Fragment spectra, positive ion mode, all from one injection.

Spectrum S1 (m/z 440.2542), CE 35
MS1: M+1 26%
423.3311 255
422.5161 118
294.2466 307
220.1460 47
204.0891 999 C11H12N2O2+•
147.0121 147
Annotation: Best ion formula, uncertain: C25H34N3O4+. This scan alone may not settle the call. Confidence 0.70. Retention 41.4 min.

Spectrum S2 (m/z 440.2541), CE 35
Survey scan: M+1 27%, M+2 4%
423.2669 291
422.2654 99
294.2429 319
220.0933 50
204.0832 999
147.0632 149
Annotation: Best ion formula, uncertain: C25H34N3O4+. This scan alone may not settle the call. Much of the strong signal is not assigned to this ion. Retention 41.5 min.

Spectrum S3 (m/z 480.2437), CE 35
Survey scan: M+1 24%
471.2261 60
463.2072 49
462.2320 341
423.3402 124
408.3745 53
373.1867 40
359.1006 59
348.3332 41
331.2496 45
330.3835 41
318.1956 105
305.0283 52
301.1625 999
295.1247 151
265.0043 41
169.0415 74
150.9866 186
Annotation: Best ion formula, uncertain: C21H38NO11+. Retention 41.6 min.

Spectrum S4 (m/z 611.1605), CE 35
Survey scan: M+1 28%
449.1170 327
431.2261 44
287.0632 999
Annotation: Composition C27H31O16+; not identified further. This scan alone may not settle the call. Retention 42.0 min.

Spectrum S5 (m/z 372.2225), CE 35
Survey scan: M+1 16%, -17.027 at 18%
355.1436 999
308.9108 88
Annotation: Reads as siloxane background ion. This scan alone may not settle the call. Confidence 0.93. Retention 42.2 min.

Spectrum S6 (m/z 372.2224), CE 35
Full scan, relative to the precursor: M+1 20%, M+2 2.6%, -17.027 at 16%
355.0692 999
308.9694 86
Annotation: Reads as siloxane background ion. Confidence 0.95. Retention 42.3 min.

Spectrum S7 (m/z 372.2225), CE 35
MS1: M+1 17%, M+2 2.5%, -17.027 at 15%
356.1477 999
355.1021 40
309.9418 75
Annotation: Reads as siloxane background ion. This scan alone may not settle the call. Confidence 0.93. Retention 42.3 min.

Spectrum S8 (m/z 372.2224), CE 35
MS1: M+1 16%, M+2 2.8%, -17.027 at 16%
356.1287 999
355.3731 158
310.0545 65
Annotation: Reads as siloxane background ion. This scan alone may not settle the call. Confidence 0.93. Retention 42.4 min.

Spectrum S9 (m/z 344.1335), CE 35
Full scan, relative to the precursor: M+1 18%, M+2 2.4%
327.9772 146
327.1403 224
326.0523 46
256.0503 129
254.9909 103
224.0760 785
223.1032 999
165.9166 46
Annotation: Formula candidates: C16H21ClF2N3O+ (score 0.31, explains 47%). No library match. Retention 42.6 min.

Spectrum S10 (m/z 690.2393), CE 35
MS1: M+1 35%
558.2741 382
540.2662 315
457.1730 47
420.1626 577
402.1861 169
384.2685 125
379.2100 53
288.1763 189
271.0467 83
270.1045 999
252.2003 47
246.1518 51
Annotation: Formula candidates: C41H35F3N3O2S+ (score 0.32, explains 97%). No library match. Retention 43.0 min.

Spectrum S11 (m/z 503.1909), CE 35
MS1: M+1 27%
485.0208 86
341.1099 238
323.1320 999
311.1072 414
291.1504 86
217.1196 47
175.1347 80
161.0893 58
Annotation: No confident formula. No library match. Retention 43.3 min.

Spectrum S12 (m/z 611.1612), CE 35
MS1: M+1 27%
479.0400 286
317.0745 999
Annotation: Composition C27H31O16+; not identified further. This scan alone may not settle the call. Retention 43.3 min.

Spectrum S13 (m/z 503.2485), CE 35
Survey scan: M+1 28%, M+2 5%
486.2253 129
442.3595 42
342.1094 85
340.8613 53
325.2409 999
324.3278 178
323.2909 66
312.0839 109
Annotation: Formula candidates: C25H35N4O7+ (score 0.23, explains 55%). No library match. Retention 44.1 min.

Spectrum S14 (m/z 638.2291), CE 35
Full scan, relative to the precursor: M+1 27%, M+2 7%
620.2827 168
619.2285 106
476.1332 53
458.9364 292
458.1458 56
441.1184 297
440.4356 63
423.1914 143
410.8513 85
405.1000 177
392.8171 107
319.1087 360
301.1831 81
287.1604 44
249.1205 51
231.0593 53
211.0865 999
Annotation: Best ion formula, uncertain: C26H40NO17+. This scan alone may not settle the call. Much of the strong signal is not assigned to this ion. Retention 44.2 min.

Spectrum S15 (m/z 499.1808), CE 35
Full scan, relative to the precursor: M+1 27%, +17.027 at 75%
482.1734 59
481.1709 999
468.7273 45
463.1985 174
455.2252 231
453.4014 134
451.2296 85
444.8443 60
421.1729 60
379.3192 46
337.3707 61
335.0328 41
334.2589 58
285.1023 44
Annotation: Losses from the precursor: H2O to 481.1709. No confident formula. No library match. Retention 44.2 min.

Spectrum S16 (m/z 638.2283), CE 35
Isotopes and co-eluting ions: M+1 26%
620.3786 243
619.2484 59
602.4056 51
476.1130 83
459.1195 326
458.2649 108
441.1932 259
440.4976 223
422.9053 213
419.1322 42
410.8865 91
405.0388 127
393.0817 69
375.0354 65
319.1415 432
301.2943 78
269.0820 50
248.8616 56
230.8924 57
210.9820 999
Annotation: Best ion formula, uncertain: C26H40NO17+. This scan alone may not settle the call. Much of the strong signal is not assigned to this ion. Retention 44.2 min.

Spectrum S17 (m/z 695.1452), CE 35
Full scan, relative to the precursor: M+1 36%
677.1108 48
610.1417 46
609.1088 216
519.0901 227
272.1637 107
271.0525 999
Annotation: Formula candidates: C22H37N2O19P2+ (score 0.23, explains 97%). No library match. Retention 45.4 min.

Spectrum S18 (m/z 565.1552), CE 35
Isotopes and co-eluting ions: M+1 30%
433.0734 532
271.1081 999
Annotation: Composition C26H29O14+; not identified further. This scan alone may not settle the call. Much of the strong signal is not assigned to this ion. Retention 45.7 min.

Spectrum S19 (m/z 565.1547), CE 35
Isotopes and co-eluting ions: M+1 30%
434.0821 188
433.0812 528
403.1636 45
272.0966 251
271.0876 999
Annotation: Formula candidates: C18H35N2O14P2+ (score 0.09, explains 100%). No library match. Retention 45.9 min.

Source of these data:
Listed for the study as a whole: Petroselinum crispum, blank sample
Acquired on: LTQ-FT (Thermo Fisher Scientific)
Run details: cultivar: Paramount; tissue: shoot; treatment: greenhouse grown; organism: Petroselinum crispum
Project: LC-MS analysis of parsley
